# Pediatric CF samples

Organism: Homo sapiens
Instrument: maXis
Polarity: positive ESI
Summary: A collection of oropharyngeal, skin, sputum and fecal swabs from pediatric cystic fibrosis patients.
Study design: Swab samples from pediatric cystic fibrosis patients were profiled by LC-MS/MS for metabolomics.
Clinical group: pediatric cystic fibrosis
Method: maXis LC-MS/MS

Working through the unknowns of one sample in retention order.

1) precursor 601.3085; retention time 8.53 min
177.0279 = 41 (C4H11NaO4P+)
179.0667 = 167 (C8H12NaO3+)
213.0276 = 26 (C7H11NaO4P+)
215.0424 = 26
259.0320 = 269
315.0945 = 609 (C12H21NaO6P+)
316.0996 = 83
369.1063 = 27 (C15H23NaO7P+)
371.1220 = 30 (C15H25NaO7P+)
427.1844 = 22
443.1772 = 64 (C19H33NaO8P+ (C9H18O2 lost))
445.1920 = 21
471.1739 = 135 (C20H33NaO9P+ (C8H18O lost))
472.1779 = 26
499.2405 = 173 (C23H41NaO8P+ (C5H10O2 lost))
500.2458 = 57
501.2541 = 75
527.2358 = 222 (C24H41NaO9P+ (C4H10O lost))
528.2379 = 49
545.2458 = 199 (C24H43NaO10P+ (C4H8 lost))
546.2475 = 40
601.3078 = 999 (precursor)
What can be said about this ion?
Ion C28H51NaO10P+, likely [M+Na]+ of C28H51O10P; structure open.

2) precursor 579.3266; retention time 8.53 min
152.9937 = 69 (C3H6O5P+)
162.9786 = 79 (C4H4O5P+)
180.9883 = 479 (C4H6O6P+)
188.9929 = 25
191.0097 = 44 (C6H8O5P+)
198.9990 = 96 (C4H8O7P+)
207.0041 = 25
216.9881 = 102 (C7H6O6P+)
219.0036 = 114 (C7H8O6P+)
234.9992 = 423 (C7H8O7P+)
236.0016 = 33
237.0513 = 74 (C8H14O6P+)
244.9832 = 239 (C8H6O7P+)
262.9937 = 999 (C8H8O8P+)
263.9977 = 104
275.0663 = 28
281.0050 = 37
291.0614 = 46 (C11H16O7P+)
319.0564 = 116
375.1171 = 31
393.1293 = 48 (C16H26O9P+ (C12H26O lost))
449.1916 = 38
Best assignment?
Ion formula probably C28H52O10P+.

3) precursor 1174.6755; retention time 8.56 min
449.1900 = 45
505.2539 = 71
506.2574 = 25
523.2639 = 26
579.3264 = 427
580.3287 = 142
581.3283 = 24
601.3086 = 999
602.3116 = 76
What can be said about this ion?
Ion formula probably C56H106NO20P2+. This ion alone may not settle the call. Some main peaks are unassigned, so the spectrum may be mixed.

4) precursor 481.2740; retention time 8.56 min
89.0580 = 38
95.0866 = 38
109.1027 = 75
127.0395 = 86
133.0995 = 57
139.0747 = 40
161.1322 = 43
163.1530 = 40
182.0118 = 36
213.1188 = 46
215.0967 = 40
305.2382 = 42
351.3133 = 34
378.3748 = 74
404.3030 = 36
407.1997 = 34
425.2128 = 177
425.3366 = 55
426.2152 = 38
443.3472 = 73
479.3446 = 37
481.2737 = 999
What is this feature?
Ion formula probably C24H42NaO8+. This ion alone may not settle the call.

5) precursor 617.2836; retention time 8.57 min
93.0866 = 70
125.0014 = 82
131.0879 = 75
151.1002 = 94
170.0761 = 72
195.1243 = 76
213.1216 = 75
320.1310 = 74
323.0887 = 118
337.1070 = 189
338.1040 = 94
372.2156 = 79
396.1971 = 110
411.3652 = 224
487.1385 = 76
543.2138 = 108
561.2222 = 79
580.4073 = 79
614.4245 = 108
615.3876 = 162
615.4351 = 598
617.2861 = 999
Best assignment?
Mass differences fit C4H8 to 561.2222.

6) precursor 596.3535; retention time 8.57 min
152.9931 = 36
162.9781 = 34
180.9887 = 376 (C4H6O6P+)
198.9994 = 97 (C4H8O7P+)
216.9891 = 43 (C7H6O6P+)
219.0031 = 73
234.9991 = 220 (C7H8O7P+)
237.0519 = 98 (C8H14O6P+)
244.9829 = 135 (C8H6O7P+)
262.9937 = 999 (C8H8O8P+)
263.9978 = 80
275.0661 = 33
281.0053 = 33
291.0628 = 24
293.1115 = 54
319.0560 = 169 (C12H16O8P+)
337.0670 = 39
375.1194 = 72
393.1272 = 82
449.1915 = 111
450.1924 = 27
505.2531 = 29
Which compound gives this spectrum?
Ion formula probably C28H55NO10P+.

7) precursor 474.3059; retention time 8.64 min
95.0852 = 115 (C7H11+)
109.0269 = 124
121.1018 = 72 (C9H13+)
135.1253 = 118
137.0999 = 95
151.0018 = 549
160.1181 = 80
163.1492 = 76
169.0121 = 999 (C7H5O5+)
181.0136 = 93 (C8H5O5+)
187.0203 = 174
197.0063 = 530
199.0219 = 490
215.0171 = 209 (C8H7O7+)
217.0307 = 148
217.1922 = 72
225.0823 = 130
228.1784 = 88
253.0668 = 72
329.2360 = 74
471.3621 = 148
472.3331 = 99
What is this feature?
Ion formula probably C24H44NO8+. A better scan would help confirm this.

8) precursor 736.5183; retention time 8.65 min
111.0833 = 31
137.0604 = 47
142.0850 = 46 (C7H12NO2+)
154.0872 = 155
172.0956 = 174 (C8H14NO3+)
184.0701 = 90
190.1085 = 94
208.1184 = 44 (C8H18NO5+)
337.0997 = 70
384.3835 = 45 (C24H50NO2+)
508.4329 = 29
520.4296 = 42
538.4445 = 167 (C32H60NO5+ (C6H14O7 lost))
539.4485 = 85
556.4555 = 999 (C32H62NO6+ (C6H12O6 lost))
557.4576 = 420
558.4609 = 50
574.4648 = 134 (C32H64NO7+ (C6H10O5 lost))
575.4686 = 42
613.4001 = 35
733.4440 = 44
736.5184 = 104 (precursor)
What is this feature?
Ion C38H74NO12+, likely [M+H]+ of C38H73NO12; structure open.
Chance of each structure for C38H73NO12 [M+H]+: CCCCCCCCCCCCCCCCCCCCCCC(O)C(=O)NC(COC1OC(CO)C(O)C(O)C1O)C(O)C(O)CCCC(=O)O (in silico) (13%); something else (87%)

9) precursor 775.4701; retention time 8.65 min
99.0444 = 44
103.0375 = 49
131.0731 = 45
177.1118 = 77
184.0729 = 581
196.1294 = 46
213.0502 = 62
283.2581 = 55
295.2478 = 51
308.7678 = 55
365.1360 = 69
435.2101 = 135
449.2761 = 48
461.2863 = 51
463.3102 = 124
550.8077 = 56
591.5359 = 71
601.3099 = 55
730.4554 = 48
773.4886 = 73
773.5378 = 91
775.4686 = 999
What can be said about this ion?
Low-mass fragments fit 99.0444 C5H7O2+.

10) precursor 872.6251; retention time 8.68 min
89.0987 = 73
133.0864 = 112 (C6H13O3+)
175.0959 = 67 (C8H15O4+)
177.1118 = 87 (C8H17O4+)
189.0866 = 71
231.2256 = 65
241.0956 = 68
283.1689 = 66 (C19H23O2+)
309.2766 = 999 (C20H37O2+)
335.1835 = 72 (C19H27O5+)
431.2897 = 125
474.3091 = 64
474.7578 = 68
521.3344 = 92
601.3073 = 83
602.3279 = 69
631.4221 = 87 (C30H63O13+)
632.5210 = 65
694.6516 = 71
701.3968 = 65
715.3941 = 66
872.6238 = 104 (precursor)
Which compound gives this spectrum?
Ion C44H90NO15+, likely [M+NH4]+ of C44H86O15; structure open. A better scan would help confirm this.
Chance of each structure for C44H86O15 [M+NH4]+: CCCCCCCCC=CCCCCCCCC(=O)OCCOCCOCCOCCOCCOCCOCCOCCOCCOCCOCCOCCOCCO (in silico) (14%); something else (86%)

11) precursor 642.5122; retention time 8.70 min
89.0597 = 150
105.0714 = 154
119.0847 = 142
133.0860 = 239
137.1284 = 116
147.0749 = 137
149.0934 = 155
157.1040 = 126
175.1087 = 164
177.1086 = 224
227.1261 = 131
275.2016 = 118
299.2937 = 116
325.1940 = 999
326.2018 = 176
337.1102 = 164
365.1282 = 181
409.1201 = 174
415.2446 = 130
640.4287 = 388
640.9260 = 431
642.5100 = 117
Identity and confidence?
The ion is C33H72NO10+. A better scan would help confirm this.

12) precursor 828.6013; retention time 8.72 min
133.0883 = 71
149.1284 = 57
177.1144 = 86
184.0728 = 106 (C9H12O4+•)
231.1733 = 56 (C16H23O+)
237.1110 = 63 (C13H17O4+)
237.2228 = 55
273.2566 = 48 (C20H33+)
276.1647 = 50
309.2787 = 999 (C20H37O2+)
310.2782 = 209
311.2817 = 61
338.1006 = 46
342.3109 = 50
515.2741 = 106
516.2654 = 60 (C21H42NO13+)
526.3047 = 48
551.3212 = 48
616.3521 = 48 (C27H54NO14+)
811.5687 = 63
825.5557 = 66
828.6031 = 279 (precursor)
Identity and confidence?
Tentatively CCCCCCCCC=CCCCCCCCC(=O)OCCOCCOCCOCCOCCOCCOCCOCCOCCOCCOCCOCCO or a related isomer (C42H82O14, [M+NH4]+). A better scan would help confirm this.
Chance of each structure for C42H82O14 [M+NH4]+: CCCCCCCCC=CCCCCCCCC(=O)OCCOCCOCCOCCOCCOCCOCCOCCOCCOCCOCCOCCO (52%); CCCCCCCCC=CCCCCCCCC(=O)C(O)COCCOCCOCCOCCOCCOCCOCCOCCOCCOCCOCCO (4%); something else (44%)

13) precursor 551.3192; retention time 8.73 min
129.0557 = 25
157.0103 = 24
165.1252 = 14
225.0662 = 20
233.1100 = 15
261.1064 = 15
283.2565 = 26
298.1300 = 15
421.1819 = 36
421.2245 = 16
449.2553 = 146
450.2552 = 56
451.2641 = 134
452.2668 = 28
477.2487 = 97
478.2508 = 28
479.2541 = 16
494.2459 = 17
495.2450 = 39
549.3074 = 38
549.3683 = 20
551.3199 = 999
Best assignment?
Ion formula probably C28H48NaO9+. This ion alone may not settle the call.

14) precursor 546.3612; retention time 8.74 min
169.0479 = 47
177.0538 = 194 (C10H9O3+)
179.0695 = 142 (C10H11O3+)
195.0656 = 71 (C10H11O4+)
197.1168 = 32
205.0488 = 144 (C11H9O4+)
207.0653 = 140 (C11H11O4+)
223.0599 = 553 (C11H11O5+)
224.0616 = 103
225.0767 = 39
233.0429 = 43 (C12H9O5+)
241.0697 = 137 (C11H13O6+)
251.0534 = 999 (C12H11O6+)
251.1267 = 32
252.0576 = 113
269.0648 = 299 (C12H13O7+)
270.0701 = 29
279.1209 = 160 (C15H19O5+)
297.1312 = 54 (C15H21O6+)
307.1156 = 62
325.1273 = 157
381.1931 = 33
Identity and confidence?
Ion C28H52NO9+, likely [M+NH4]+ of C28H48O9; structure open.

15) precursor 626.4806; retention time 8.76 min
100.1177 = 85
115.0722 = 157
123.1165 = 78 (C9H15+)
133.0825 = 70
145.1006 = 79 (C11H13+)
179.1045 = 78
181.0789 = 84
189.1611 = 85
205.1217 = 71 (C13H17O2+)
227.0202 = 85
262.9926 = 81
275.1607 = 94
283.2619 = 999 (C18H35O2+)
284.2710 = 187
309.2711 = 96
310.9962 = 92
325.2039 = 114
337.1050 = 151
391.3341 = 84
413.3793 = 118
432.2545 = 87
623.4673 = 106
Annotation?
Likely CCCCCCCCCCCCCCCC(=O)OCCOCCOCCOCCOCCOCCOCCOCCO or a close isomer (C32H64O10, [M+NH4]+). Likely class: Fatty Acyls. A better scan would help confirm this.
Chance of each structure for C32H64O10 [M+NH4]+: CCCCCCCCCCCCCCCC(=O)OCCOCCOCCOCCOCCOCCOCCOCCO (71%); something else (29%)
